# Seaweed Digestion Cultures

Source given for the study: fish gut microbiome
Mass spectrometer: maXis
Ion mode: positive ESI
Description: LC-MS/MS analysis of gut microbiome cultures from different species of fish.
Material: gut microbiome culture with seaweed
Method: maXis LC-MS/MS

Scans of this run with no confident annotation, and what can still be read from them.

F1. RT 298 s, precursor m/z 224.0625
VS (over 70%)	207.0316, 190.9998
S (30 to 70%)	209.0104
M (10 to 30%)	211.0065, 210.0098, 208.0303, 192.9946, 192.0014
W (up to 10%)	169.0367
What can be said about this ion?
Reads as metal adduct ion. (p = 0.54)

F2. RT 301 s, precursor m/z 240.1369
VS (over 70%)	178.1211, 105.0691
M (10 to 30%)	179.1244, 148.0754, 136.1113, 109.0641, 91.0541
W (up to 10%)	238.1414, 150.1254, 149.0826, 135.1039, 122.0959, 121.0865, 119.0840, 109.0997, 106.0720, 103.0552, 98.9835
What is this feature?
Ion C16H18NO+, likely [M+H]+ of C16H17NO; structure open. (p = 0.96).
Possible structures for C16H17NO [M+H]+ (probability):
  2-phenyl-N-(2-phenylethyl)acetamide, O=C(Cc1ccccc1)NCCc1ccccc1 (0.22)
  none of these (0.78)
Fragment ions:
  91.0541 C7H7+
  103.0552 C8H7+
  105.0691 C8H9+
  109.0641 C7H9O+
  122.0959 C8H12N+
  136.1113 C9H14N+
  148.0754 C9H10NO+ (loss of C7H8)

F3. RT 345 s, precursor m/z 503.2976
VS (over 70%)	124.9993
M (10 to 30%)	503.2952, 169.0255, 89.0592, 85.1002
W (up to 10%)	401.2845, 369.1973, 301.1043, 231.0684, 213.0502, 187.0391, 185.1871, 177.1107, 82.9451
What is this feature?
Tentatively CCCCCCCCCCOCCOCCOCCOCCOCCOCCOP(=O)(O)O or a related isomer (C22H47O10P, [M+H]+). (p = 0.51).
Possible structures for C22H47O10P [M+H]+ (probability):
  CCCCCCCCCCOCCOCCOCCOCCOCCOCCOP(=O)(O)O (0.51)
  none of these (0.49)
Fragment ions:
  85.1002 C6H13+
  89.0592 C4H9O2+
  124.9993 C2H6O4P+
  169.0255 C4H10O5P+
  187.0391 C11H7O3+
  301.1043 C10H22O8P+
  503.2952 C22H48O10P+ precursor

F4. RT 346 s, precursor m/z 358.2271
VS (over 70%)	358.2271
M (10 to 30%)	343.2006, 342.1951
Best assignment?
The ion is C24H28N3+.

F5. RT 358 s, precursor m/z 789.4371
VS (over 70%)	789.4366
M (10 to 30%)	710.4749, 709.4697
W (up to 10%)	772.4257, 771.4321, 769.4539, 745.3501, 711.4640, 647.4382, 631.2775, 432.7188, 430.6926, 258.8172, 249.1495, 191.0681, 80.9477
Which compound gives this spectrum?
Losses from the precursor: H2O to 771.4321, HPO3 to 709.4697.

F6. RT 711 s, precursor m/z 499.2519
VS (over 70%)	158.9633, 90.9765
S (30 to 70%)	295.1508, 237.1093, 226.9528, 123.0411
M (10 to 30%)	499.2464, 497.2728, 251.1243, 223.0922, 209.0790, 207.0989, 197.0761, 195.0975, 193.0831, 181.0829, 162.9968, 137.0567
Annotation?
Best ion formula, uncertain: C23H40NaO10+. (p = 0.75).
Fragment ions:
  123.0411 C5H8NaO2+
  137.0567 C6H10NaO2+
  181.0829 C8H14NaO3+
  193.0831 C9H14NaO3+
  207.0989 C10H16NaO3+
  209.0790 C9H14NaO4+
  237.1093 C11H18NaO4+
  251.1243 C12H20NaO4+
  295.1508 C14H24NaO5+
